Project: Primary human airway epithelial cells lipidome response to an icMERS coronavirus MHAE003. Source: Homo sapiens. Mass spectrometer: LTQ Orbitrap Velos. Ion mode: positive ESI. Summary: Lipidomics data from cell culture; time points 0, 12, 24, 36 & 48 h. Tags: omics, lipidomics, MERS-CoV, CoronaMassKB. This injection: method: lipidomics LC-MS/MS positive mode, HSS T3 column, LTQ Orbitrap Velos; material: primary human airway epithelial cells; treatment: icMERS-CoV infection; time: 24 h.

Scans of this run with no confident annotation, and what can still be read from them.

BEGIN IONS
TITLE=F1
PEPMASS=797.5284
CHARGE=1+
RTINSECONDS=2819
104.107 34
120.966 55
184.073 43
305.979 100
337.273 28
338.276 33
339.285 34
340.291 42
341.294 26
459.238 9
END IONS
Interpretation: Low-mass fragments fit 104.107 C5H14NO+.

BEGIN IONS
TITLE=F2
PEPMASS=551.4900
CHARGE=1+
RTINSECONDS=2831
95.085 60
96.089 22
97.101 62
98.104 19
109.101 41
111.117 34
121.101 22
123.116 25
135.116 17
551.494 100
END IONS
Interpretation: Low-mass fragments fit 135.116 C10H15+, 123.116 C9H15+, 121.101 C9H13+, 111.117 C8H15+, 109.101 C8H13+, 97.101 C7H13+, 95.085 C7H11+.

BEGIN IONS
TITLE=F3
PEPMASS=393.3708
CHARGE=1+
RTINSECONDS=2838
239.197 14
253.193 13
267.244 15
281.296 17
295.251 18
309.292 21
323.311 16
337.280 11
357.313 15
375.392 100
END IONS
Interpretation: Ion formula probably C26H49O2+. This scan alone may not settle the call. Some main peaks are unassigned, so the spectrum may be mixed.

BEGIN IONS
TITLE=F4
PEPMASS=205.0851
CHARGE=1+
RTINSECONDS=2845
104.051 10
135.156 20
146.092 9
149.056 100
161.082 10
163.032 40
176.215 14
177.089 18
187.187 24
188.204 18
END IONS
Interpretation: Ion formula probably C12H13O3+. This scan alone may not settle the call. Some main peaks are unassigned, so the spectrum may be mixed.

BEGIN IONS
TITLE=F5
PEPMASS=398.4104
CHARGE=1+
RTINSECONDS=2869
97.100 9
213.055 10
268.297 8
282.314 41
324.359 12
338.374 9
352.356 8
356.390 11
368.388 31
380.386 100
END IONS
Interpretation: Low-mass fragments fit 97.100 C7H13+.

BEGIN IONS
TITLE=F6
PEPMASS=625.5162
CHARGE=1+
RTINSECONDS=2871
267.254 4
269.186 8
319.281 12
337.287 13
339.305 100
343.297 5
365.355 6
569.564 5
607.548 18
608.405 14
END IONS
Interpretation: Likely formula C41H70O5 ([M+H-H2O]+, ion C41H69O4+). Class: Glycerolipids. This scan alone may not settle the call. (p = 0.91).
Peak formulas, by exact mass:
  343.297 = C24H39O+
  339.305 = C25H39+
  337.287 = C25H37+

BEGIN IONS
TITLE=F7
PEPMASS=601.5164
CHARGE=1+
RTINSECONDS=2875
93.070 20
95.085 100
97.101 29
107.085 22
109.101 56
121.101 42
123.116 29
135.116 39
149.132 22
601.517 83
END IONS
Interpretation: Likely formula C39H70O5 ([M+H-H2O]+, ion C39H69O4+). (p = 0.83).
Peak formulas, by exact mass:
  601.517 = precursor
  149.132 = C11H17+
  135.116 = C10H15+
  123.116 = C9H15+
  121.101 = C9H13+
  109.101 = C8H13+
  107.085 = C8H11+
  97.101 = C7H13+
  95.085 = C7H11+
  93.070 = C7H9+

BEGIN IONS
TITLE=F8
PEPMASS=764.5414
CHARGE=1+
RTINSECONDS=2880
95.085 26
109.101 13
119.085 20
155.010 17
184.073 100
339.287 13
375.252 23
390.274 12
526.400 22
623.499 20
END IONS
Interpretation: Ion formula probably C40H79NO10P+. This scan alone may not settle the call. (p = 0.76).
Peak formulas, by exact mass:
  623.499 = C34H72O7P+
  526.400 = C30H57NO4P+
  390.274 = C20H41NO4P+
  375.252 = C23H35O4+
  339.287 = C21H39O3+
  184.073 = C5H15NO4P+
  155.010 = C3H8O5P+
  119.085 = C9H11+
  109.101 = C8H13+
  95.085 = C7H11+

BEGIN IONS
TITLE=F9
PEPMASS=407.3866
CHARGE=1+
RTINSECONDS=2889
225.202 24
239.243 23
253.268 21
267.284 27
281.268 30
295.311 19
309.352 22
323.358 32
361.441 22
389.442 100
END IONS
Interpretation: Ion formula C27H51O2+; adduct and structure open. This scan alone may not settle the call. Some main peaks are unassigned, so the spectrum may be mixed.

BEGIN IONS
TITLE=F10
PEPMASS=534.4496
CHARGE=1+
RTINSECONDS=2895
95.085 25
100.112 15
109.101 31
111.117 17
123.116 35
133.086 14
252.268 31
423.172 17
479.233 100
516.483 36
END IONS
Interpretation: Low-mass fragments fit 133.086 C6H13O3+, 123.116 C9H15+, 111.117 C8H15+, 109.101 C8H13+, 100.112 C6H14N+, 95.085 C7H11+.

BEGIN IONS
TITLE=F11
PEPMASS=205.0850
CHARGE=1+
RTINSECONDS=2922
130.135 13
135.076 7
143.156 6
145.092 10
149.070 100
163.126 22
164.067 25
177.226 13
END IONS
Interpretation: Ion formula C12H13O3+; adduct and structure open. This scan alone may not settle the call. Some main peaks are unassigned, so the spectrum may be mixed.

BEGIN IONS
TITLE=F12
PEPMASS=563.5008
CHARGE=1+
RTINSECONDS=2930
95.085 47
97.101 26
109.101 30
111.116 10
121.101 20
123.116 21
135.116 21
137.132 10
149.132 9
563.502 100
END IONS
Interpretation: Ion formula probably C36H67O4+.
Peak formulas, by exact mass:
  563.502 = precursor
  149.132 = C11H17+
  137.132 = C10H17+
  135.116 = C10H15+
  123.116 = C9H15+
  121.101 = C9H13+
  111.116 = C8H15+
  109.101 = C8H13+
  97.101 = C7H13+
  95.085 = C7H11+

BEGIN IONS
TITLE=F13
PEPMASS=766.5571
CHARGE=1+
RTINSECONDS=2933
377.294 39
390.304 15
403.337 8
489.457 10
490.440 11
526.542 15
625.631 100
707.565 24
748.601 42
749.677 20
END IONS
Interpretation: Ion formula probably C40H81NO10P+. Some main peaks are unassigned, so the spectrum may be mixed.

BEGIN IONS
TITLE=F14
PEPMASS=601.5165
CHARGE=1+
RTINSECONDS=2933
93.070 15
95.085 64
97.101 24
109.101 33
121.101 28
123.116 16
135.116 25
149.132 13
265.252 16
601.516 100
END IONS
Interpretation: Likely formula C39H70O5 ([M+H-H2O]+, ion C39H69O4+). (p = 0.84).
Peak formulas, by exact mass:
  601.516 = precursor
  265.252 = C18H33O+
  149.132 = C11H17+
  135.116 = C10H15+
  123.116 = C9H15+
  121.101 = C9H13+
  109.101 = C8H13+
  97.101 = C7H13+
  95.085 = C7H11+
  93.070 = C7H9+

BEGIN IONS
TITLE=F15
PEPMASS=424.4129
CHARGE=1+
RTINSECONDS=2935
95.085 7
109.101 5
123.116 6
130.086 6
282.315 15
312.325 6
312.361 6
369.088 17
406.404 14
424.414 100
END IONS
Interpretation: Ion formula probably C27H54NO2+. (p = 0.79).
Peak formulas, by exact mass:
  424.414 = precursor
  406.404 = C27H52NO+
  312.361 = C21H46N+
  312.325 = C20H42NO+
  282.315 = C19H40N+
  130.086 = C6H12NO2+
  123.116 = C9H15+
  109.101 = C8H13+
  95.085 = C7H11+
